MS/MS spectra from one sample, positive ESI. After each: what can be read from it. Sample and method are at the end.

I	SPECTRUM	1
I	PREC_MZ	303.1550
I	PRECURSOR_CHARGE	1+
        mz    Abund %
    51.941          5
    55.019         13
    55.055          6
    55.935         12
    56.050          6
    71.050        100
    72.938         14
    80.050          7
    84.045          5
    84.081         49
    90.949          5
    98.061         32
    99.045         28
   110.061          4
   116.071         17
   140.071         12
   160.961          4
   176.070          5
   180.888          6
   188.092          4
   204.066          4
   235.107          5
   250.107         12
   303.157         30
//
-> Ranked ion formulas (unconfirmed): C13H23N2O6+ (53% of fragment height). Top candidate: [M+H]+ of C13H22N2O6. If C13H23N2O6+: peaks explained: 204.066 C11H10NO3+, 188.092 C8H14NO4+, 140.071 C7H10NO2+, 116.071 C5H10NO2+, 110.061 C6H8NO+, 99.045 C5H7O2+, 98.061 C5H8NO+, 84.081 C5H10N+, 84.045 C4H6NO+, 80.050 C5H6N+, 71.050 C4H7O+, 56.050 C3H6N+, 55.055 C4H7+, 55.019 C3H3O+. Elutes at 2.2 min. Collision energy 60.

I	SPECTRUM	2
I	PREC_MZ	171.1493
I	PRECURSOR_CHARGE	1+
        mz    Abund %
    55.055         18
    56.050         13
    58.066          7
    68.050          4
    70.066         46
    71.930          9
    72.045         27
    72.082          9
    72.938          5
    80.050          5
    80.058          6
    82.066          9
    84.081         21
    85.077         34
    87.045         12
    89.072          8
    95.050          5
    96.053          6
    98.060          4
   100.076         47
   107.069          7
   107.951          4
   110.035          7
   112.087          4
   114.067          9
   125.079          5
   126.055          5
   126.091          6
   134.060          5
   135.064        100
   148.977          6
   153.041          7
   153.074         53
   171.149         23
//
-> Ion formula probably C9H19N2O+. Confidence 0.54. The spectrum may be mixed. Elutes at 2.3 min. Collision energy 60.
Peak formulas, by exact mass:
  m/z 55.055 C4H7+
  m/z 56.050 C3H6N+
  m/z 58.066 C3H8N+
  m/z 68.050 C4H6N+
  m/z 70.066 C4H8N+
  m/z 72.045 C3H6NO+ (loss of C6H13N)
  m/z 72.082 C4H10N+ (loss of C5H9NO)
  m/z 80.050 C5H6N+ (loss of C4H13NO)
  m/z 82.066 C5H8N+ (loss of C4H11NO)
  m/z 84.081 C5H10N+ (loss of C4H9NO)
  m/z 85.077 C4H9N2+ (loss of C5H10O)
  m/z 89.072 C3H9N2O+ (loss of C6H10)
  m/z 98.060 C5H8NO+ (loss of C4H11N)
  m/z 100.076 C5H10NO+ (loss of C4H9N)
  m/z 126.091 C7H12NO+ (loss of C2H7N)
  m/z 171.149 precursor

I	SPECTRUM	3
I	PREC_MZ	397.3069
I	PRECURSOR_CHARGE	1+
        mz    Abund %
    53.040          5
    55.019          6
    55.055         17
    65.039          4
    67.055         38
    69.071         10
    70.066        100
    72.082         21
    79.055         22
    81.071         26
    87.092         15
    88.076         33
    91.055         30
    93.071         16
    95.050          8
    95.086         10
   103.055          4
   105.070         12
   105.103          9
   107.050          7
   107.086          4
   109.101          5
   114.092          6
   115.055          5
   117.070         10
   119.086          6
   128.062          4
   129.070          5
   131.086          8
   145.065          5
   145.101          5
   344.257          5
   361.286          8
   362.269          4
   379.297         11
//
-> Ion formula probably C22H41N2O4+. Confidence 0.69. Elutes at 3.5 min. Collision energy 60.
Peak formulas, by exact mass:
  m/z 53.040 C4H5+
  m/z 55.019 C3H3O+
  m/z 55.055 C4H7+
  m/z 65.039 C5H5+
  m/z 67.055 C5H7+
  m/z 69.071 C5H9+
  m/z 70.066 C4H8N+
  m/z 72.082 C4H10N+
  m/z 79.055 C6H7+
  m/z 81.071 C6H9+
  m/z 87.092 C4H11N2+
  m/z 88.076 C4H10NO+
  m/z 91.055 C7H7+
  m/z 93.071 C7H9+
  m/z 95.050 C6H7O+
  m/z 95.086 C7H11+
  m/z 103.055 C8H7+
  m/z 105.070 C8H9+
  m/z 105.103 C4H13N2O+
  m/z 107.050 C7H7O+
  m/z 107.086 C8H11+
  m/z 109.101 C8H13+
  m/z 114.092 C6H12NO+
  m/z 115.055 C9H7+
  m/z 117.070 C9H9+
  m/z 119.086 C9H11+
  m/z 129.070 C10H9+
  m/z 131.086 C10H11+
  m/z 145.065 C10H9O+
  m/z 145.101 C11H13+
  m/z 361.286 C22H37N2O2+ (loss of 2 H2O)
  m/z 379.297 C22H39N2O3+ (loss of H2O)

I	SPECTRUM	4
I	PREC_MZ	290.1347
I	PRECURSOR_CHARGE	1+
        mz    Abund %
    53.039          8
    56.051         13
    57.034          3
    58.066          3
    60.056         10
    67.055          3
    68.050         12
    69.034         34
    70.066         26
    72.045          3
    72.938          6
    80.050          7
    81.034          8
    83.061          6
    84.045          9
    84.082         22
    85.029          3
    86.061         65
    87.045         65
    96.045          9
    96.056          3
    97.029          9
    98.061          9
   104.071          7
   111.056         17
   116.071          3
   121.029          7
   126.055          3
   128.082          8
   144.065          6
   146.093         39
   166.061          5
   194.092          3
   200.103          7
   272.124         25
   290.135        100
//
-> Ion formula C11H20N3O6+; adduct and structure open. A better scan would help confirm this. Confidence 0.96. Elutes at 1.5 min. Collision energy 60.
Peak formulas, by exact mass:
  m/z 53.039 C4H5+
  m/z 56.051 C3H6N+
  m/z 57.034 C3H5O+
  m/z 58.066 C3H8N+
  m/z 67.055 C5H7+
  m/z 68.050 C4H6N+
  m/z 69.034 C4H5O+
  m/z 70.066 C4H8N+
  m/z 72.045 C3H6NO+
  m/z 80.050 C5H6N+
  m/z 81.034 C5H5O+
  m/z 83.061 C4H7N2+
  m/z 84.045 C4H6NO+
  m/z 84.082 C5H10N+
  m/z 85.029 C4H5O2+
  m/z 86.061 C4H8NO+
  m/z 87.045 C4H7O2+
  m/z 96.045 C5H6NO+
  m/z 96.056 C4H6N3+
  m/z 97.029 C5H5O2+
  m/z 98.061 C5H8NO+
  m/z 104.071 C4H10NO2+
  m/z 111.056 C5H7N2O+
  m/z 116.071 C5H10NO2+
  m/z 121.029 C7H5O2+
  m/z 126.055 C6H8NO2+
  m/z 128.082 C5H10N3O+
  m/z 144.065 C6H10NO3+
  m/z 146.093 C5H12N3O2+
  m/z 194.092 C9H12N3O2+ (loss of C2H8O4)
  m/z 290.135 precursor

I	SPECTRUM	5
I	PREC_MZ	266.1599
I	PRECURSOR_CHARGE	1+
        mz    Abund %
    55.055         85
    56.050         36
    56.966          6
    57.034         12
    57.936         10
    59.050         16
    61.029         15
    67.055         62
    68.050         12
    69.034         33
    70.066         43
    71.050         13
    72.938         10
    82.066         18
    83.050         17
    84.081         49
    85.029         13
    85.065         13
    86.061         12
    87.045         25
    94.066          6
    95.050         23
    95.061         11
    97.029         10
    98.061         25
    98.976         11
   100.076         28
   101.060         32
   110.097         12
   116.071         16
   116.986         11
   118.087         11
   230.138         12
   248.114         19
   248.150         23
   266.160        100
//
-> C11H24NO6+; most likely C11H23NO6 as [M+H]+. No structure assigned. Confidence 0.84. Elutes at 1.5 min. Collision energy 60.
Peak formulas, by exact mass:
  m/z 55.055 C4H7+
  m/z 56.050 C3H6N+
  m/z 57.034 C3H5O+
  m/z 59.050 C3H7O+
  m/z 61.029 C2H5O2+
  m/z 67.055 C5H7+
  m/z 68.050 C4H6N+
  m/z 69.034 C4H5O+
  m/z 70.066 C4H8N+
  m/z 71.050 C4H7O+
  m/z 82.066 C5H8N+
  m/z 83.050 C5H7O+
  m/z 84.081 C5H10N+
  m/z 85.029 C4H5O2+
  m/z 85.065 C5H9O+
  m/z 86.061 C4H8NO+
  m/z 87.045 C4H7O2+
  m/z 94.066 C6H8N+
  m/z 95.050 C6H7O+
  m/z 97.029 C5H5O2+
  m/z 98.061 C5H8NO+
  m/z 100.076 C5H10NO+
  m/z 101.060 C5H9O2+
  m/z 110.097 C7H12N+
  m/z 116.071 C5H10NO2+
  m/z 118.087 C5H12NO2+
  m/z 248.150 C11H22NO5+ (loss of H2O)
  m/z 266.160 precursor

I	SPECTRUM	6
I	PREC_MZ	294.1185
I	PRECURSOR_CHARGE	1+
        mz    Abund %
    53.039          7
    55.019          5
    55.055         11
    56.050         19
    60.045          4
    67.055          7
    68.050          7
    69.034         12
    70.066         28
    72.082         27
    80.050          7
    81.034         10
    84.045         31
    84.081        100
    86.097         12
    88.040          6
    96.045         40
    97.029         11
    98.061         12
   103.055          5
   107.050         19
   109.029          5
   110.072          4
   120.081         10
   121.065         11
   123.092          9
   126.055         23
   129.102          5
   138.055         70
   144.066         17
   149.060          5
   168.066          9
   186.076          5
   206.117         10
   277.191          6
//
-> [M+H]+ of C11H19NO8; a weak lead is N-Acetylmuramic Acid, CC(=O)NC1C(O)OC(CO)C(O)C1OC(C)C(=O)O or something close to it. Confidence 0.60. The spectrum may be mixed. Elutes at 2.5 min. Collision energy 60.
Chance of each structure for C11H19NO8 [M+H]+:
  N-Acetylmuramic Acid, CC(=O)NC1C(O)OC(CO)C(O)C1OC(C)C(=O)O, p=0.39
  something else, p=0.61
Peak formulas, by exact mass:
  m/z 53.039 C4H5+
  m/z 55.019 C3H3O+
  m/z 55.055 C4H7+
  m/z 56.050 C3H6N+
  m/z 60.045 C2H6NO+
  m/z 67.055 C5H7+
  m/z 68.050 C4H6N+
  m/z 69.034 C4H5O+
  m/z 70.066 C4H8N+
  m/z 72.082 C4H10N+
  m/z 80.050 C5H6N+
  m/z 81.034 C5H5O+
  m/z 84.045 C4H6NO+
  m/z 84.081 C5H10N+
  m/z 86.097 C5H12N+
  m/z 88.040 C3H6NO2+
  m/z 96.045 C5H6NO+
  m/z 97.029 C5H5O2+
  m/z 98.061 C5H8NO+
  m/z 103.055 C8H7+
  m/z 107.050 C7H7O+
  m/z 109.029 C6H5O2+
  m/z 120.081 C8H10N+
  m/z 121.065 C8H9O+
  m/z 126.055 C6H8NO2+
  m/z 138.055 C7H8NO2+
  m/z 144.066 C6H10NO3+
  m/z 149.060 C9H9O2+
  m/z 168.066 C8H10NO3+

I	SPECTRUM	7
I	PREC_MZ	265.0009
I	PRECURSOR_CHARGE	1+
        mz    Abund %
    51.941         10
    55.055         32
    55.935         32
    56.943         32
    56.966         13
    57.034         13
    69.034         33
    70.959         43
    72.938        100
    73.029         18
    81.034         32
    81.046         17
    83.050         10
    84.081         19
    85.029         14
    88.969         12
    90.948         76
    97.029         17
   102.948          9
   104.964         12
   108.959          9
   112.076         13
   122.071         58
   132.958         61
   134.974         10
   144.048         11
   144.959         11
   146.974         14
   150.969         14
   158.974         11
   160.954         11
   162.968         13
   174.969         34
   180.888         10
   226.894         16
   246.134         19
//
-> Reads as inorganic or metal-containing ion. Confidence 0.80. Elutes at 1.6 min. Collision energy 60.

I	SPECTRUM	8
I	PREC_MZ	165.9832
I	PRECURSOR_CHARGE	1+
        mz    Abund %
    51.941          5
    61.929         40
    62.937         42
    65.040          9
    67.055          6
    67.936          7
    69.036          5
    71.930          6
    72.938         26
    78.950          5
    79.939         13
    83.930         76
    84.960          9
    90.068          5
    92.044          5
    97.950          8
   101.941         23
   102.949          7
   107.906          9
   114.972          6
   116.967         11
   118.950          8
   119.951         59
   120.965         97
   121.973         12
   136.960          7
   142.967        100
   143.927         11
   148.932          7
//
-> Reads as inorganic or metal-containing ion. Confidence 0.80. Elutes at 0.8 min. Collision energy 60.

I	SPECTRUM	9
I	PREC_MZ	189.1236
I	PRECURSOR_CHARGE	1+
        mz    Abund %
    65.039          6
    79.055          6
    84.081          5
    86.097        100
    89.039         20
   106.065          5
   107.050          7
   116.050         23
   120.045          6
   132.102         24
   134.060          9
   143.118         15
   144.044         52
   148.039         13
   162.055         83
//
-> C8H17N2O3+; most likely C8H16N2O3 as [M+H]+. No structure assigned. Much of the strong signal is not assigned to this ion. Elutes at 2.7 min. Collision energy 60.

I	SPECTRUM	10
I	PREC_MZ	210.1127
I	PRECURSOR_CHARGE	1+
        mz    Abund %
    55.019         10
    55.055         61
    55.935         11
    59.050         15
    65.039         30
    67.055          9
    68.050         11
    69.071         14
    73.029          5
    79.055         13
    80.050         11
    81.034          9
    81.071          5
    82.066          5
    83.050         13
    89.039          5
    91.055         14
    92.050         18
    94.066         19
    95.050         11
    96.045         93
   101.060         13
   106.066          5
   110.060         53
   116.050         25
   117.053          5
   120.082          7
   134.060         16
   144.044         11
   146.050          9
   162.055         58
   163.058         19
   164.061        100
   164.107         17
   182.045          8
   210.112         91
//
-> Ion formula probably C11H16NO3+. Confidence 0.89. Elutes at 2.9 min. Collision energy 60.
Chance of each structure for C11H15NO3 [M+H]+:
  Cc1ncc(CO)c2c1OC(C)(C)OC2, p=0.20
  something else, p=0.80
Peak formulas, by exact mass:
  m/z 55.019 C3H3O+
  m/z 55.055 C4H7+
  m/z 59.050 C3H7O+
  m/z 65.039 C5H5+
  m/z 67.055 C5H7+
  m/z 68.050 C4H6N+
  m/z 69.071 C5H9+
  m/z 73.029 C3H5O2+
  m/z 79.055 C6H7+
  m/z 80.050 C5H6N+
  m/z 81.034 C5H5O+
  m/z 81.071 C6H9+
  m/z 82.066 C5H8N+
  m/z 83.050 C5H7O+
  m/z 89.039 C7H5+
  m/z 91.055 C7H7+
  m/z 92.050 C6H6N+
  m/z 94.066 C6H8N+
  m/z 95.050 C6H7O+
  m/z 96.045 C5H6NO+
  m/z 101.060 C5H9O2+
  m/z 106.066 C7H8N+
  m/z 110.060 C6H8NO+
  m/z 116.050 C8H6N+ (loss of C3H10O3)
  m/z 120.082 C8H10N+ (loss of C3H6O3)
  m/z 134.060 C8H8NO+ (loss of C3H8O2)
  m/z 144.044 C9H6NO+ (loss of C2H10O2)
  m/z 162.055 C9H8NO2+ (loss of C2H8O)
  m/z 210.112 precursor

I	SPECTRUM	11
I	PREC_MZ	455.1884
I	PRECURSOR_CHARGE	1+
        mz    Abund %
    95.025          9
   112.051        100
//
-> Low-mass fragments fit 112.051 C4H6N3O+, 95.025 C4H3N2O+. Ranked ion formulas (unconfirmed): C18H27N6O8+ (78% of fragment height). Elutes at 2.3 min. Collision energy 60.

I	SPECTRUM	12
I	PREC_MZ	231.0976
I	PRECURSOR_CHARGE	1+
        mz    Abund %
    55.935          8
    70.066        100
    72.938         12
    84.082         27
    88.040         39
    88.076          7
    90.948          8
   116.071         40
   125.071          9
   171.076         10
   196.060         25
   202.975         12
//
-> [M+H]+ of C9H14N2O5; a weak lead is Aspartyl-proline, NC(CC(=O)O)C(=O)N1CCCC1C(=O)O or something close to it. Likely class: Carboxylic acids and derivatives. Confidence 0.64. Elutes at 2.2 min. Collision energy 60.
Chance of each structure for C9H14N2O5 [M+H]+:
  Aspartyl-proline, NC(CC(=O)O)C(=O)N1CCCC1C(=O)O, p=0.64
  something else, p=0.36
Peak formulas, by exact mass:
  m/z 70.066 C4H8N+
  m/z 84.082 C5H10N+
  m/z 88.040 C3H6NO2+
  m/z 88.076 C4H10NO+
  m/z 116.071 C5H10NO2+
  m/z 125.071 C6H9N2O+
  m/z 171.076 C7H11N2O3+ (loss of C2H4O2)

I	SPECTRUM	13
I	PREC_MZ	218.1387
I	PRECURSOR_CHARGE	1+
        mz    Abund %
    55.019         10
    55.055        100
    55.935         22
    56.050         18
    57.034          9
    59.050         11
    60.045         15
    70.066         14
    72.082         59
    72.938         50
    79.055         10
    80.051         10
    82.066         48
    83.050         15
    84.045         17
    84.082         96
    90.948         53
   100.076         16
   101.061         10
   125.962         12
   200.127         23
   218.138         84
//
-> Losses from the precursor: C6H10O4 to 72.082. Low-mass fragments fit 100.076 C5H10NO+, 84.082 C5H10N+, 84.045 C4H6NO+, 83.050 C5H7O+, 82.066 C5H8N+, 70.066 C4H8N+. Elutes at 2.1 min. Collision energy 60.

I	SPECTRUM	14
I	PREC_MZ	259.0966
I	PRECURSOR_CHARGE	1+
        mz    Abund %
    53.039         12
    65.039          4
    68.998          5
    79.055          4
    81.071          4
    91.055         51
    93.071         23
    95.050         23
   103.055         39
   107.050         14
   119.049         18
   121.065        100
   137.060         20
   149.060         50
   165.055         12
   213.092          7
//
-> Ion formula probably C15H15O4+. The call may need more than this one scan. Confidence 0.77. Elutes at 4.4 min. Collision energy 60.
Peak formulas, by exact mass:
  m/z 53.039 C4H5+
  m/z 65.039 C5H5+
  m/z 68.998 C3HO2+
  m/z 79.055 C6H7+
  m/z 81.071 C6H9+
  m/z 91.055 C7H7+
  m/z 93.071 C7H9+
  m/z 95.050 C6H7O+
  m/z 103.055 C8H7+
  m/z 107.050 C7H7O+
  m/z 119.049 C8H7O+
  m/z 121.065 C8H9O+
  m/z 137.060 C8H9O2+
  m/z 149.060 C9H9O2+
  m/z 165.055 C9H9O3+ (loss of C6H6O)
  m/z 213.092 C14H13O2+ (loss of CH2O2)

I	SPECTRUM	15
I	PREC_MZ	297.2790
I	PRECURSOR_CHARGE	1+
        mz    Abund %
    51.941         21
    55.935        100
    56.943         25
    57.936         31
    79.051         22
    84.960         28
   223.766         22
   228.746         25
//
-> Ion formula probably C19H37O2+. Much of the strong signal is not assigned to this ion. Elutes at 0.5 min. Collision energy 60.

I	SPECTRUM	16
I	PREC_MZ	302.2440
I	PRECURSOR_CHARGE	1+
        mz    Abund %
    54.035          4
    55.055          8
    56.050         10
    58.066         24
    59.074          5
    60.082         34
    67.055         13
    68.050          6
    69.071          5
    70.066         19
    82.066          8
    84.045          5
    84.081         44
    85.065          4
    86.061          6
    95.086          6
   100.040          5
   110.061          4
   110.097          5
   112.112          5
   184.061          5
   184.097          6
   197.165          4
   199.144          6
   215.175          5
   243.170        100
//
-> Ion formula probably C15H32N3O3+. Confidence 0.75. Elutes at 1.5 min. Collision energy 60.
Peak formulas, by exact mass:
  m/z 54.035 C3H4N+
  m/z 55.055 C4H7+
  m/z 56.050 C3H6N+
  m/z 58.066 C3H8N+
  m/z 60.082 C3H10N+
  m/z 67.055 C5H7+
  m/z 68.050 C4H6N+
  m/z 69.071 C5H9+
  m/z 70.066 C4H8N+
  m/z 82.066 C5H8N+
  m/z 84.045 C4H6NO+
  m/z 84.081 C5H10N+
  m/z 85.065 C5H9O+
  m/z 86.061 C4H8NO+
  m/z 95.086 C7H11+
  m/z 100.040 C4H6NO2+
  m/z 110.061 C6H8NO+
  m/z 110.097 C7H12N+
  m/z 112.112 C7H14N+
  m/z 197.165 C11H21N2O+
  m/z 199.144 C10H19N2O2+

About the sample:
Instrument: Thermo Q Exactive Orbitrap
Sample: run type: pooled QC; material: Feces; duration: 2 weeks; chromatography: Reversed phase; ACQUITY UPLC HSS T3 (100 x 2.1mm, 1.8um)
Dataset: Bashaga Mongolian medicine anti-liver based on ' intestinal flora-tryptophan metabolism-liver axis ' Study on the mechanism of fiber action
